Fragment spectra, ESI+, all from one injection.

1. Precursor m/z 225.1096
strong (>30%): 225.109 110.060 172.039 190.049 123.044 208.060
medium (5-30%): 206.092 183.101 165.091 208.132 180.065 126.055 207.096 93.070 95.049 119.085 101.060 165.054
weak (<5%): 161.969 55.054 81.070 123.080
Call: Best ion formula, uncertain: C10H18NaO4+. A better scan would help confirm this. Much of the strong signal is not assigned to this ion. Retention time: 1.7 min.

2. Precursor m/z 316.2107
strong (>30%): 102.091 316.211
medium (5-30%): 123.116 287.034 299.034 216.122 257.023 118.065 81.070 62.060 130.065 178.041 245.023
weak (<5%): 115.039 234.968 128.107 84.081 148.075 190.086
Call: [M+H]+ of C16H29NO5; a weak lead is COC(=O)CCC(=O)OCCN1C(C)(C)CC(O)CC1(C)C or something close to it. Retention time: 1.7 min.
Assigned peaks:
316.211 C16H30NO5+ (precursor)
216.122 C10H18NO4+
130.065 C9H8N+
123.116 C9H15+
118.065 C8H8N+
115.039 C5H7O3+
102.091 C5H12NO+
81.070 C6H9+
62.060 C2H8NO+
Candidates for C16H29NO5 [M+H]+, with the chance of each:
COC(=O)CCC(=O)OCCN1C(C)(C)CC(O)CC1(C)C 0.12
C=C(CC(=O)OC)OOCCN1C(C)(C)CC(O)CC1(C)C 0.03
none of these 0.85

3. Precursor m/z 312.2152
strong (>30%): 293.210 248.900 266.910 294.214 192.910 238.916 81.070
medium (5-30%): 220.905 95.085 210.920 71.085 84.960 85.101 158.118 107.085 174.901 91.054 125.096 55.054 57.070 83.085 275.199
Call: Best ion formula, uncertain: C17H30NO4+. A better scan would help confirm this. Much of the strong signal is not assigned to this ion. Retention time: 1.8 min.

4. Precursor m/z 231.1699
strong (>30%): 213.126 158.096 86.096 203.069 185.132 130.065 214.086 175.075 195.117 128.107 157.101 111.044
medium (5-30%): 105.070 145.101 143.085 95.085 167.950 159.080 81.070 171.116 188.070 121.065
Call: Best ion formula, uncertain: C11H23N2O3+. A better scan would help confirm this. Retention time: 1.8 min.

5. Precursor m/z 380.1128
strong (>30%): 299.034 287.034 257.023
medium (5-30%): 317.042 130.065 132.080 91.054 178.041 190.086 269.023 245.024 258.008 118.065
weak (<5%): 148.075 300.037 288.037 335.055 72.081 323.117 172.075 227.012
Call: Low-mass fragments fit 132.080 C9H10N+, 130.065 C9H8N+, 118.065 C8H8N+, 91.054 C7H7+. Formula: undetermined. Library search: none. Retention time: 1.8 min.

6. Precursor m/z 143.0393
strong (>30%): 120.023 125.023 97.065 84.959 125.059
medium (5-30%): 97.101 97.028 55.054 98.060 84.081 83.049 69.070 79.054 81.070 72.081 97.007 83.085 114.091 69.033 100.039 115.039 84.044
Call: Low-mass fragments fit 98.060 C5H8NO+, 97.065 C6H9O+, 84.044 C4H6NO+, 83.049 C5H7O+, 81.070 C6H9+, 79.054 C6H7+, 69.070 C5H9+, 69.033 C4H5O+. Formula: undetermined. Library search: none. Retention time: 1.8 min.

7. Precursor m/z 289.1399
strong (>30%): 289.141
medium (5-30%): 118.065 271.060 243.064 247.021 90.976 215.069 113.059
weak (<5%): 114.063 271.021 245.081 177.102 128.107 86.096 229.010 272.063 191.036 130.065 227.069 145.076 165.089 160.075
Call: Low-mass fragments fit 145.076 C9H9N2+, 128.107 C7H14NO+, 113.059 C6H9O2+, 86.096 C5H12N+. Formula: undetermined. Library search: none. Retention time: 1.8 min.

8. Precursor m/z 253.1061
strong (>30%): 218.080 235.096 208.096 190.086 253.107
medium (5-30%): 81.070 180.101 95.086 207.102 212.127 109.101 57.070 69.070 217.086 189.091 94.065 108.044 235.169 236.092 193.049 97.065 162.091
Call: The ion is C13H17O5+. Retention time: 1.8 min.
Assigned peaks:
253.107 C13H17O5+ (precursor)
235.096 C13H15O4+ (loss of H2O)
217.086 C13H13O3+ (loss of 2 H2O)
207.102 C12H15O3+ (loss of CH2O2)
193.049 C10H9O4+ (loss of C3H8O)
189.091 C12H13O2+ (loss of CH2O2 + H2O)
109.101 C8H13+
97.065 C6H9O+
95.086 C7H11+
81.070 C6H9+
69.070 C5H9+
57.070 C4H9+

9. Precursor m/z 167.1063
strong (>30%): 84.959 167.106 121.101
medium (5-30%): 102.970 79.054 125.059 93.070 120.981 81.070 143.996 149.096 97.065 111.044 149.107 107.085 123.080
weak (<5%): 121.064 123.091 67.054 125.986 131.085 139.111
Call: C10H15O2+; most likely C10H14O2 as [M+H]+. No structure assigned. Retention time: 1.8 min.

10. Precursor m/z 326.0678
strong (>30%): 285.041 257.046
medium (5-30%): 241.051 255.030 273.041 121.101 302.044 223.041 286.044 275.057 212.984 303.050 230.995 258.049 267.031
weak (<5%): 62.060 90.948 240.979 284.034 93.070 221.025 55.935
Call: Reads as iron adduct ion (FeC13H20NO5+). Retention time: 1.9 min.

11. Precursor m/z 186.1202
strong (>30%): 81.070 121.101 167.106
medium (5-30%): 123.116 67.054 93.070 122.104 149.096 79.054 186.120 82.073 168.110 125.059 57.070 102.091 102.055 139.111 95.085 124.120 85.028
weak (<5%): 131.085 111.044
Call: C10H17O3+; most likely C10H16O3 as [M+H]+. No structure assigned. What was isolated is the M+1 isotope of that ion. Retention time: 1.9 min.

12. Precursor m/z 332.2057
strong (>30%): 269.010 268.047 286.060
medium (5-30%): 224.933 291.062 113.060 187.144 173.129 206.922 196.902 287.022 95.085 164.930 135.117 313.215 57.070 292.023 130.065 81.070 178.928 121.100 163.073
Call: Best ion formula, uncertain: C16H30NO6+. A better scan would help confirm this. Much of the strong signal is not assigned to this ion. Retention time: 1.9 min.

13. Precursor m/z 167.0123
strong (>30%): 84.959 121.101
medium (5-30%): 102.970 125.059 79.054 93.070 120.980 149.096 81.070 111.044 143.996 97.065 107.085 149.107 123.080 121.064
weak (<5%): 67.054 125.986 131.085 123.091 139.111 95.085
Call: Reads as calcium adduct ion (CaC5H7N2O2+). A better scan would help confirm this. Retention time: 1.9 min.

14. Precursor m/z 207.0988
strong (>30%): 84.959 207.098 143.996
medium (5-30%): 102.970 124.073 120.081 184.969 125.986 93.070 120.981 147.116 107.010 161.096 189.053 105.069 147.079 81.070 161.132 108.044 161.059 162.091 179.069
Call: Low-mass fragments fit 93.070 C7H9+, 81.070 C6H9+. Formula: undetermined. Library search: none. Retention time: 1.9 min.

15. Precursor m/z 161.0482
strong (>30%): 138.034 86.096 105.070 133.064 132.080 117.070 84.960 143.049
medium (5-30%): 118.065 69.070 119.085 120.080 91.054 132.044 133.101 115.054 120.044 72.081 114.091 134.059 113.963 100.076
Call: Low-mass fragments fit 115.054 C9H7+, 100.076 C5H10NO+, 91.054 C7H7+, 72.081 C4H10N+, 69.070 C5H9+. Formula: undetermined. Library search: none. Retention time: 1.9 min.

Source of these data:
Source: Alternaria
Mass spectrometer: Q Exactive
Study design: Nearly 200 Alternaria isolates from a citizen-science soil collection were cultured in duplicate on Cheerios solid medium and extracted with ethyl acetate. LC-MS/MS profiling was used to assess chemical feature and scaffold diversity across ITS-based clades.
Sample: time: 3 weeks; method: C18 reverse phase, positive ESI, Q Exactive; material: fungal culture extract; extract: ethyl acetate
Data set: Chemical and Genetic Fungal Diversity
Accession: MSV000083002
